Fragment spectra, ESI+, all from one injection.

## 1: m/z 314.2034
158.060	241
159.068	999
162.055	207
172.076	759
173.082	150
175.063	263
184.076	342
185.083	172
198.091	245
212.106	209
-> Probably not a sample metabolite as such: calcium adduct ion, CaC18H30N2+. Confidence 0.51. RT = 1893 s

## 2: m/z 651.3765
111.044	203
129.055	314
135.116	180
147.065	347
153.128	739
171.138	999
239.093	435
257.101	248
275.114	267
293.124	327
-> Ranked ion formulas (unconfirmed): C35H55O11+ (87% of fragment height). RT = 2042 s

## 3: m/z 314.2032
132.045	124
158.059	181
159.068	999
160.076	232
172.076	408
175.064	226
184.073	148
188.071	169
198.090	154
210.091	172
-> Probably not a sample metabolite as such: calcium adduct ion, CaC18H30N2+. Confidence 0.51. RT = 1914 s

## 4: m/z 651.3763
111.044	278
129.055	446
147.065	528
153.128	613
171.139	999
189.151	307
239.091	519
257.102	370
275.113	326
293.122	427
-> Low-mass fragments fit 171.139 C10H19O2+. RT = 2037 s

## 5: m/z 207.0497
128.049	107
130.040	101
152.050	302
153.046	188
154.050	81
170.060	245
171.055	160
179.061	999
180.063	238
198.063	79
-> Probably not a sample metabolite as such: calcium adduct ion, CaC13H11+. Confidence 0.70. RT = 1561 s

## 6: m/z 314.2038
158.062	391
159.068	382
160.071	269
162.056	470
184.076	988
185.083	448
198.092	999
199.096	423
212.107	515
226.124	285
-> Probably not a sample metabolite as such: calcium adduct ion, CaC18H30N2+. Confidence 0.59. RT = 1926 s

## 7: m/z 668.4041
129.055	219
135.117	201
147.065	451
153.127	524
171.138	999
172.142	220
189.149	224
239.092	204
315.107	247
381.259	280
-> Low-mass fragments fit 135.117 C10H15+. RT = 2040 s

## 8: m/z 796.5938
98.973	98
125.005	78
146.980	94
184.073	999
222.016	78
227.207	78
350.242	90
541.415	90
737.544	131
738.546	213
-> Tentative composition C45H83NO8P+. Confidence 0.87. RT = 2007 s.
Peaks:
184.073 C5H15NO4P+
222.016 C6H9NO6P+
350.242 C17H37NO4P+
737.544 C43H78O7P+
738.546 C42H77NO7P+

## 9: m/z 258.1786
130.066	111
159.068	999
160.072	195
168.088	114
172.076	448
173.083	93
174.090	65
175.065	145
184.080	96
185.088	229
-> No annotation. RT = 1683 s

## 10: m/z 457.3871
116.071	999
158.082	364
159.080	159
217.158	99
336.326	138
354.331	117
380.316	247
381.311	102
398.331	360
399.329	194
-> Low-mass fragments fit 116.071 C5H10NO2+. RT = 1595 s

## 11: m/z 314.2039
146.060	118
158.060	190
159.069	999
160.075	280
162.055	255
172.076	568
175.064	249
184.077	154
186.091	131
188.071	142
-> Probably not a sample metabolite as such: calcium adduct ion, CaC18H30N2+. Confidence 0.51. RT = 1888 s

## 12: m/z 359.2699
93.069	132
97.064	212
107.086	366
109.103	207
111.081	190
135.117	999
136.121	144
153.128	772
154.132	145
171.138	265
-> Low-mass fragments fit 135.117 C10H15+, 109.103 C8H13+, 107.086 C8H11+. Ranked ion formulas (unconfirmed): C22H35N2O2+ (75% of fragment height). RT = 2044 s

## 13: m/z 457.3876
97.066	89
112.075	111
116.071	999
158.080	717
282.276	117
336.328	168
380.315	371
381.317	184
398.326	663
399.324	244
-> Low-mass fragments fit 116.071 C5H10NO2+. RT = 1592 s

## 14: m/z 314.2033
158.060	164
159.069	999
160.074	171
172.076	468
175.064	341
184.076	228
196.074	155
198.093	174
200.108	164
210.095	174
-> Probably not a sample metabolite as such: calcium adduct ion, CaC18H30N2+. Confidence 0.51. RT = 1911 s

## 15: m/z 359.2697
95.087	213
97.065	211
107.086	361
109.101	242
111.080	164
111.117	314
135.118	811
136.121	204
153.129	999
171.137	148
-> Low-mass fragments fit 153.129 C10H17O+, 135.118 C10H15+, 111.117 C8H15+, 107.086 C8H11+, 95.087 C7H11+. Ranked ion formulas (unconfirmed): C22H35N2O2+ (76% of fragment height). RT = 2045 s

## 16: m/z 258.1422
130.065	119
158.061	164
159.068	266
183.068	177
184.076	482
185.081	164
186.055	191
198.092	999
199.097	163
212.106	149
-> Probably not a sample metabolite as such: calcium adduct ion, CaC14H22N2+. Confidence 0.60. RT = 1522 s

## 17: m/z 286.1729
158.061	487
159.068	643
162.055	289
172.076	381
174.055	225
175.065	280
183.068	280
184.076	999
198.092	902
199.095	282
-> Unassigned. RT = 1733 s

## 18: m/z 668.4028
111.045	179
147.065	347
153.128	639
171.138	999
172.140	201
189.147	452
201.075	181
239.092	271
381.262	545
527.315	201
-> Tentative composition C31H54N7O9+. This spectrum alone may not be enough to confirm it. Confidence 0.66. RT = 2038 s.
Peaks:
111.045 C6H7O2+
153.128 C10H17O+
171.138 C10H19O2+

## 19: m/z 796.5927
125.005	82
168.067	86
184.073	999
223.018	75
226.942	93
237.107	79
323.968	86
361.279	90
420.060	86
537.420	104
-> Tentative composition C45H83NO8P+. Confidence 0.79. RT = 2010 s.
Peaks:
168.067 C8H10NO3+
184.073 C5H15NO4P+

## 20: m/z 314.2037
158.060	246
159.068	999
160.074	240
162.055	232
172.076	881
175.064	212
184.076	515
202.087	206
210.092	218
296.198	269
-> Probably not a sample metabolite as such: calcium adduct ion, CaC18H30N2+. Confidence 0.51. RT = 1881 s

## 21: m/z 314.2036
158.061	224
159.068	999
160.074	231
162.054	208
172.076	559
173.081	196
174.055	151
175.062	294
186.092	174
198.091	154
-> Probably not a sample metabolite as such: calcium adduct ion, CaC18H30N2+. Confidence 0.51. RT = 1891 s

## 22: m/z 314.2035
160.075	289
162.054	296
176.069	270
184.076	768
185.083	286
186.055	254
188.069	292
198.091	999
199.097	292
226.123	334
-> Probably not a sample metabolite as such: calcium adduct ion, CaC18H30N2+. Confidence 0.59. RT = 1924 s

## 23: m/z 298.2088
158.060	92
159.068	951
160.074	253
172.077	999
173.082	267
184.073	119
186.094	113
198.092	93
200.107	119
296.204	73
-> Unknown. RT = 1916 s

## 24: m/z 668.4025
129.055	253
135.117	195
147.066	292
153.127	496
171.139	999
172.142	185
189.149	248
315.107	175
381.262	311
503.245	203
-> Ranked ion formulas (unconfirmed): C35H58NO11+ (92% of fragment height). RT = 2043 s

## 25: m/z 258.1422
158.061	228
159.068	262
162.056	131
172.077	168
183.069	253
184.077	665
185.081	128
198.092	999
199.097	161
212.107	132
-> Probably not a sample metabolite as such: calcium adduct ion, CaC14H22N2+. Confidence 0.60. RT = 1520 s

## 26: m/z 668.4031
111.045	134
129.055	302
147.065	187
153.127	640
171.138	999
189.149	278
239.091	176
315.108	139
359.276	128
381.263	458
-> Ranked ion formulas (unconfirmed): C35H58NO11+ (92% of fragment height). RT = 2041 s

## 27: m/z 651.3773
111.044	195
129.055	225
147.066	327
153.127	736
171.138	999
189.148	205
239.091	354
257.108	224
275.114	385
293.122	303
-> Unknown. RT = 2039 s

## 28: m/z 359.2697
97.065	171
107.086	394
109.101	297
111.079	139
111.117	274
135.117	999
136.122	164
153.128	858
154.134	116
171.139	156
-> Low-mass fragments fit 135.117 C10H15+, 111.117 C8H15+, 107.086 C8H11+. Ranked ion formulas (unconfirmed): C22H35N2O2+ (70% of fragment height). RT = 2039 s

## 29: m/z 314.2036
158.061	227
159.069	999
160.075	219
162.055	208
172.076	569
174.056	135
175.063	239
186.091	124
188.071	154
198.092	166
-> Probably not a sample metabolite as such: calcium adduct ion, CaC18H30N2+. Confidence 0.51. RT = 1890 s

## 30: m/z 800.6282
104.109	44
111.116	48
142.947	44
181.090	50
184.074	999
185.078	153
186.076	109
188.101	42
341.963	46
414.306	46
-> C45H87NO8P+; most likely C45H86NO8P as [M+H]+. No structure assigned. Confidence 0.86. RT = 2011 s.
Peaks:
111.116 C8H15+
184.074 C5H15NO4P+

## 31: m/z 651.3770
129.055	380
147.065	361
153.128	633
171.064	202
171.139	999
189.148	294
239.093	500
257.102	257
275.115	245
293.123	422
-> Ranked ion formulas (unconfirmed): C35H55O11+ (90% of fragment height). RT = 2041 s

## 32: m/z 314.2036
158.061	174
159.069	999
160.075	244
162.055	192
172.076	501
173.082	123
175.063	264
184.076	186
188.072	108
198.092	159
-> Probably not a sample metabolite as such: calcium adduct ion, CaC18H30N2+. Confidence 0.51. RT = 1887 s

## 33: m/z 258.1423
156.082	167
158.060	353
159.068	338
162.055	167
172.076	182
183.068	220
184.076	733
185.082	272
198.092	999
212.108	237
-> Probably not a sample metabolite as such: calcium adduct ion, CaC14H22N2+. Confidence 0.60. RT = 1523 s

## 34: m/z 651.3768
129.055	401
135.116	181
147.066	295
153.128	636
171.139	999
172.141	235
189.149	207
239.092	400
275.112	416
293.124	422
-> Ranked ion formulas (unconfirmed): C35H55O11+ (92% of fragment height). RT = 2045 s

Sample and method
Source: Pseudomonas aeruginosa
Acquired on: maXis
Preparation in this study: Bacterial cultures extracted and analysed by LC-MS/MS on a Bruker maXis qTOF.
Sample metadata: genotype: wild type; strain: PAO1
Study: Paeruginosa PAO1 - PhzF2 metabolomics
